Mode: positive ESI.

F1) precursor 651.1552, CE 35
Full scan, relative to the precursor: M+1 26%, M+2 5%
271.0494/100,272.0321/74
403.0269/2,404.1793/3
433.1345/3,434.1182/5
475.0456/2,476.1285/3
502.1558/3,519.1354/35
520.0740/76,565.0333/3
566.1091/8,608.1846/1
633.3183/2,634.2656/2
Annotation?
Ion formula C29H31O17+; adduct and structure open. This scan alone may not settle the call. Retention 52.8 min.

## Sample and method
Listed for the study as a whole: Petroselinum crispum, blank sample
MS platform: LTQ-FT (Thermo Fisher Scientific)
Run details: organism: Petroselinum crispum; treatment: greenhouse grown, 34S labeled; tissue: shoot
Study: LC-MS analysis of parsley
